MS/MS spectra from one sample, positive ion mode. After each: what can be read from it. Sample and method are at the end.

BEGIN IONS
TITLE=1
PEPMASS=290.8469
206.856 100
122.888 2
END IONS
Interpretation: Reads as inorganic or metal-containing ion. This scan alone may not settle the call. Estimated probability 0.78. Elutes at 11.1 min. Energy setting: 35.

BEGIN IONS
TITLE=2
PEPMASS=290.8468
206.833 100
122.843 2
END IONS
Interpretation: Reads as inorganic or metal-containing ion. This scan alone may not settle the call. Estimated probability 0.78. Elutes at 11.2 min. Energy setting: 35.

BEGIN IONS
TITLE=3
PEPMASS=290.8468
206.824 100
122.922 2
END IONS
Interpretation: Reads as inorganic or metal-containing ion. This scan alone may not settle the call. Estimated probability 0.78. Elutes at 11.1 min. Energy setting: 35.

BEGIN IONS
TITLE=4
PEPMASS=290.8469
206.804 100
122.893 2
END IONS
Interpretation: Reads as inorganic or metal-containing ion. This scan alone may not settle the call. Estimated probability 0.78. Elutes at 10.9 min. Energy setting: 35.

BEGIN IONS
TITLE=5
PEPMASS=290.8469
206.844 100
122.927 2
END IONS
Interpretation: Reads as inorganic or metal-containing ion. This scan alone may not settle the call. Estimated probability 0.78. Elutes at 11.0 min. Energy setting: 35.

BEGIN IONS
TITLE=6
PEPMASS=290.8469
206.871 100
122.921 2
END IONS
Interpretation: Reads as inorganic or metal-containing ion. This scan alone may not settle the call. Estimated probability 0.78. Elutes at 11.2 min. Energy setting: 35.

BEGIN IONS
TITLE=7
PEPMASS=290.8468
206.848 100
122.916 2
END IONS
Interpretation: Reads as inorganic or metal-containing ion. This scan alone may not settle the call. Estimated probability 0.78. Elutes at 11.2 min. Energy setting: 35.

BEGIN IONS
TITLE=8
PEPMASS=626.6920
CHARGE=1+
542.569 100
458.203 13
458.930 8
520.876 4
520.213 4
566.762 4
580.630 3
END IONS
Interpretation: Reads as inorganic or metal-containing ion. Estimated probability 0.65. Elutes at 11.2 min. Energy setting: 35.

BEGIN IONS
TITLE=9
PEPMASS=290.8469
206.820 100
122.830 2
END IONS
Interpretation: Reads as inorganic or metal-containing ion. This scan alone may not settle the call. Estimated probability 0.78. Elutes at 11.1 min. Energy setting: 35.

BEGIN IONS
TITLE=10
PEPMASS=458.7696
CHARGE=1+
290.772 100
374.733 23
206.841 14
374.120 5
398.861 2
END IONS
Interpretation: Reads as inorganic or metal-containing ion. This scan alone may not settle the call. Estimated probability 0.78. Elutes at 11.2 min. Energy setting: 35.

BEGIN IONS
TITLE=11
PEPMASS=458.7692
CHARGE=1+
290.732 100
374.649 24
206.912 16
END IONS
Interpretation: Reads as inorganic or metal-containing ion. Estimated probability 0.80. Elutes at 11.4 min. Energy setting: 35.

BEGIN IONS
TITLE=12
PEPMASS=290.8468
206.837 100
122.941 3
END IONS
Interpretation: Reads as inorganic or metal-containing ion. This scan alone may not settle the call. Estimated probability 0.78. Elutes at 11.2 min. Energy setting: 35.

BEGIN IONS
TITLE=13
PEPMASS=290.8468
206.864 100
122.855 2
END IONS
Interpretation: Reads as inorganic or metal-containing ion. This scan alone may not settle the call. Estimated probability 0.78. Elutes at 11.1 min. Energy setting: 35.

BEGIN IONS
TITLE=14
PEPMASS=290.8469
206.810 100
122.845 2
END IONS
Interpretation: Reads as inorganic or metal-containing ion. This scan alone may not settle the call. Estimated probability 0.78. Elutes at 11.1 min. Energy setting: 35.

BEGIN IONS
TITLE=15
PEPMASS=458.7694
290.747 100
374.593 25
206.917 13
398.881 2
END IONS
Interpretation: Reads as inorganic or metal-containing ion. This scan alone may not settle the call. Estimated probability 0.78. Elutes at 11.1 min. Energy setting: 35.

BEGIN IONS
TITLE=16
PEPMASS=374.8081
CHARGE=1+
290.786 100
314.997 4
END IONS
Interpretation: Reads as inorganic or metal-containing ion. Estimated probability 0.65. Elutes at 11.2 min. Energy setting: 35.

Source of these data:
Listed for the study as a whole: Petroselinum crispum, blank sample
Instrument: LTQ-FT (Thermo Fisher Scientific)
Sample: treatment: cultivation shelf grown, 34S labeled; cultivar: Paramount; organism: Petroselinum crispum; tissue: root
Dataset: LC-MS analysis of parsley
